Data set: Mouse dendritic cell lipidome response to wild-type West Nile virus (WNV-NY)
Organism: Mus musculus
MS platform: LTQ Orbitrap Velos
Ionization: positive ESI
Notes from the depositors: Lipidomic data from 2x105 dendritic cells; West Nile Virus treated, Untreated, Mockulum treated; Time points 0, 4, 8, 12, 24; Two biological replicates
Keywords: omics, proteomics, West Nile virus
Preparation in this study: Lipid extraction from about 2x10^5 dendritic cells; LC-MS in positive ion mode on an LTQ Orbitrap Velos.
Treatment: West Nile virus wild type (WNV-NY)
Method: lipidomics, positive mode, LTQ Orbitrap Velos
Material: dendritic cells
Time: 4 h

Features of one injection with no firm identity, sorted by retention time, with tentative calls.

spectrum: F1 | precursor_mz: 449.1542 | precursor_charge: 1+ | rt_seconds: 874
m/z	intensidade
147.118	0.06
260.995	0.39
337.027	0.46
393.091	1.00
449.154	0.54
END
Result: Losses from the precursor: C4H8 to 393.091. Tentative formulas, best first: C16H25N4O11+, score 0.12.

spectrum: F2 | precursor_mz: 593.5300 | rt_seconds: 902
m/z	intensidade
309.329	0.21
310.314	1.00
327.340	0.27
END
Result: Ion formula probably C36H69N2O4+.
Peak formulas, by exact mass: 309.329 = C20H41N2+; 310.314 = C20H40NO+; 327.340 = C20H43N2O+

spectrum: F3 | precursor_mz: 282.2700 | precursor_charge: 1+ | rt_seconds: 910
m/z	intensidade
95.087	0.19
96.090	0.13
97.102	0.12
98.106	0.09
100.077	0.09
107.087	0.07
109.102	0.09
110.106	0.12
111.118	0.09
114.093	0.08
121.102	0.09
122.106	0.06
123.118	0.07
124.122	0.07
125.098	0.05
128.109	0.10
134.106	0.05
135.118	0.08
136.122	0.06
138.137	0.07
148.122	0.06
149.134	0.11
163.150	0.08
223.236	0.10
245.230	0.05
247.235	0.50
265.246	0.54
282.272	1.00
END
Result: Losses from the precursor: NH3 to 265.246, H2O + NH3 to 247.235.

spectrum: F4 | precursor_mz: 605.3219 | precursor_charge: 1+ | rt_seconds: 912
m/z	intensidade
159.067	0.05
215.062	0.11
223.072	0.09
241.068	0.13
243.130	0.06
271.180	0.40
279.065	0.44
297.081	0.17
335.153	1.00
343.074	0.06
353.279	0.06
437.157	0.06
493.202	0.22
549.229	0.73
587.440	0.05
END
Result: Ion formula C33H51O6P2+; adduct and structure open. A better scan would help confirm this.

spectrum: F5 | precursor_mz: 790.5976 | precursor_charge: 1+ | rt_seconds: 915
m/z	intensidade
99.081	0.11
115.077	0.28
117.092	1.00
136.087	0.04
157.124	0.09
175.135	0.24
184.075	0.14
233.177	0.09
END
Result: [M+NH4]+ of C39H80O14; a weak lead is CC(O)COC(C)COC(C)COC(C)COC(C)COC(C)COC(C)COC(C)COC(C)COC(C)COC(C)COC(C)COC(C)CO or something close to it.
Candidates for C39H80O14 [M+NH4]+, with the chance of each: CC(O)COC(C)COC(C)COC(C)COC(C)COC(C)COC(C)COC(C)COC(C)COC(C)COC(C)COC(C)COC(C)CO, p=0.43; none of these, p=0.57
Peak formulas, by exact mass: 99.081 = C6H11O+; 115.077 = C6H11O2+; 117.092 = C6H13O2+; 157.124 = C9H17O2+; 175.135 = C9H19O3+; 233.177 = C12H25O4+

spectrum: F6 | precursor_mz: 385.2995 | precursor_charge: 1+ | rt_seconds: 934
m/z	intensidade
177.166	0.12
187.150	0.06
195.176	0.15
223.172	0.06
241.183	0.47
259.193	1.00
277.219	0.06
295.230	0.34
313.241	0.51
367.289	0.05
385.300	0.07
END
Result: Ion formula probably C22H41O5+.
Candidates for C22H40O5 [M+H]+, with the chance of each: O=C1CCCCCCCCCCCCC(=O)OCCCCOCCCCO1 (in silico), p=0.13; none of these, p=0.87
Peak formulas, by exact mass: 177.166 = C13H21+; 187.150 = C14H19+; 195.176 = C13H23O+; 223.172 = C14H23O2+; 241.183 = C14H25O3+; 259.193 = C14H27O4+; 295.230 = C18H31O3+; 313.241 = C18H33O4+; 367.289 = C22H39O4+; 385.300 = C22H41O5+ precursor

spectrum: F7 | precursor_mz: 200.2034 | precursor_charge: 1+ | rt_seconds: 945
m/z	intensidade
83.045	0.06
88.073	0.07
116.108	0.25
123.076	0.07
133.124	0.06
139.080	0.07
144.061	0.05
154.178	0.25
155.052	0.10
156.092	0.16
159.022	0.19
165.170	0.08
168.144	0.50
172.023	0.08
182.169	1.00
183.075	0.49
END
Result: Ion formula probably C12H26NO+. Some main peaks are unassigned, so the spectrum may be mixed.

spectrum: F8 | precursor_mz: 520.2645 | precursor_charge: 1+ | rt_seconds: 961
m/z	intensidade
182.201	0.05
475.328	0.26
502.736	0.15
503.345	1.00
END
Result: Ion formula probably C22H44NNaO9P+. This ion alone may not settle the call. Some main peaks are unassigned, so the spectrum may be mixed.

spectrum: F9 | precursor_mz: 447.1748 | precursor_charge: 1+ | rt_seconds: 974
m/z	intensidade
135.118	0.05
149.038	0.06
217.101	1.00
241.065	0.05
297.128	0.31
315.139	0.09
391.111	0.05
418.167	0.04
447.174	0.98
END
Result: Tentative formulas, best first: C21H27N4O5S+, score 0.09.

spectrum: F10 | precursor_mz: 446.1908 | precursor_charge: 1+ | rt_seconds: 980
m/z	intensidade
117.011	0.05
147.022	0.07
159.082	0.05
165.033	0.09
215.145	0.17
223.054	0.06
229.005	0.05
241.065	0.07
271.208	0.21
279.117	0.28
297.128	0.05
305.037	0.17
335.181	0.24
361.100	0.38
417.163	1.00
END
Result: No confident match or formula.

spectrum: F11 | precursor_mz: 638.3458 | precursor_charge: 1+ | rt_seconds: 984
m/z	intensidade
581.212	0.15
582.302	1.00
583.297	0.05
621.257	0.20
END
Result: Tentative formulas, best first: C29H52NO14+, score 0.11.

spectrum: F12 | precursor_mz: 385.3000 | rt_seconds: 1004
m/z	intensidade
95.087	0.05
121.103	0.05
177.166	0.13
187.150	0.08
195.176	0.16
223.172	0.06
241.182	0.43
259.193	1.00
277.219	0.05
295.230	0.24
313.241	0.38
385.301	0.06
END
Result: Ion formula probably C22H41O5+.
Candidates for C22H40O5 [M+H]+, with the chance of each: O=C1CCCCCCCCCCCCC(=O)OCCCCOCCCCO1 (in silico), p=0.13; none of these, p=0.87
Peak formulas, by exact mass: 95.087 = C7H11+; 121.103 = C9H13+; 177.166 = C13H21+; 187.150 = C14H19+; 195.176 = C13H23O+; 223.172 = C14H23O2+; 241.182 = C14H25O3+; 259.193 = C14H27O4+; 295.230 = C18H31O3+; 313.241 = C18H33O4+; 385.301 = C22H41O5+ precursor

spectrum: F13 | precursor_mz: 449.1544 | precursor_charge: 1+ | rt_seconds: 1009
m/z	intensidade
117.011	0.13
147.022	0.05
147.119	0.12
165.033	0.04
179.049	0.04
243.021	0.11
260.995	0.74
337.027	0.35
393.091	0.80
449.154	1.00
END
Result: Losses from the precursor: C4H8 to 393.091. Tentative formulas, best first: C16H25N4O11+, score 0.09.

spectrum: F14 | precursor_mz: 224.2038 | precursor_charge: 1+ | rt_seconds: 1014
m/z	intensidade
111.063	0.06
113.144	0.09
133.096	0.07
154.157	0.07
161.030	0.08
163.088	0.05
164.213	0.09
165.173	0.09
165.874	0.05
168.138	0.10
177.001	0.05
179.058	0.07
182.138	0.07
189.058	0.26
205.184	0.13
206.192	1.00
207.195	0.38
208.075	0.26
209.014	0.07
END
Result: Ion formula probably C14H26NO+.
Peak formulas, by exact mass: 206.192 = C14H24N+

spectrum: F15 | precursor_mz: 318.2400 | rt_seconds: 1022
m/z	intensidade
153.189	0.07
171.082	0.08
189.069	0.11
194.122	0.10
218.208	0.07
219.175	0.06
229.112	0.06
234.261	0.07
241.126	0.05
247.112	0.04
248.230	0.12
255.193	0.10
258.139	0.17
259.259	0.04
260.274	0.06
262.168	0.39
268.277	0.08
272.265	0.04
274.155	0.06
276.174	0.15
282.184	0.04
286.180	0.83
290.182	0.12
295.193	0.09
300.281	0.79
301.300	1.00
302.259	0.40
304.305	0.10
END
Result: Ion formula probably C18H33NNaO2+. This ion alone may not settle the call.

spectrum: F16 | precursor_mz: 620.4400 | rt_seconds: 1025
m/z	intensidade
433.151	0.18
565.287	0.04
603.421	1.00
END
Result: [M+NH4]+ of C32H58O10; a weak lead is CCCCCCCCc1ccc(OCCOCCOCCOCCOCCOCCOCCOCCOCCO)cc1 or something close to it. Class: Benzene and substituted derivatives. A better scan would help confirm this.
Candidates for C32H58O10 [M+NH4]+, with the chance of each: Igepal CA, CC(C)(C)CC(C)(C)c1ccc(OCCOCCOCCOCCOCCOCCOCCOCCOCCO)cc1, p=0.30; CCCCCCCCc1ccc(OCCOCCOCCOCCOCCOCCOCCOCCOCCO)cc1, p=0.12; none of these, p=0.58
Peak formulas, by exact mass: 603.421 = C32H59O10+

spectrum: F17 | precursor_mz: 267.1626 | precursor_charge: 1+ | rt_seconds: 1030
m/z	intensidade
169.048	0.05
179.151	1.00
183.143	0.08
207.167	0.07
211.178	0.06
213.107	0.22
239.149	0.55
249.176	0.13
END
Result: Ion formula C15H23O4+; adduct and structure open. A better scan would help confirm this. Some main peaks are unassigned, so the spectrum may be mixed.

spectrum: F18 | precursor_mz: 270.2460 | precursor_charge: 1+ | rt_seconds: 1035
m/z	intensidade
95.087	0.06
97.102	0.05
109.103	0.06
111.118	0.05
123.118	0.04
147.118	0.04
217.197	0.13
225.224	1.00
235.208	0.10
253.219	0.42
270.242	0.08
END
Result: Ion formula probably C16H32NO2+.
Peak formulas, by exact mass: 95.087 = C7H11+; 97.102 = C7H13+; 109.103 = C8H13+; 111.118 = C8H15+; 123.118 = C9H15+; 147.118 = C11H15+; 217.197 = C16H25+; 225.224 = C15H29O+; 235.208 = C16H27O+; 253.219 = C16H29O2+

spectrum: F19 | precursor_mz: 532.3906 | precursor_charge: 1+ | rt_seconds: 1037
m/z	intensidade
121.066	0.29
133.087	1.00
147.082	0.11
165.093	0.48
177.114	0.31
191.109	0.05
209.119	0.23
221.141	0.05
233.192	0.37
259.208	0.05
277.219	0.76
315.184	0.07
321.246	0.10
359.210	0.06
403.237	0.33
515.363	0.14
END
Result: [M+NH4]+ of C28H50O8; a weak lead is CC(C)(C)CC(C)(C)c1ccc(OCCOCCOCCOCCOCCOCCOCCO)cc1 or something close to it.
Candidates for C28H50O8 [M+NH4]+, with the chance of each: CC(C)(C)CC(C)(C)c1ccc(OCCOCCOCCOCCOCCOCCOCCO)cc1, p=0.43; none of these, p=0.57
Peak formulas, by exact mass: 121.066 = C8H9O+; 147.082 = C10H11O+; 165.093 = C10H13O2+; 191.109 = C12H15O2+; 209.119 = C12H17O3+; 233.192 = C16H25O+; 259.208 = C18H27O+; 277.219 = C18H29O2+; 315.184 = C16H27O6+; 359.210 = C18H31O7+; 403.237 = C20H35O8+; 515.363 = C28H51O8+
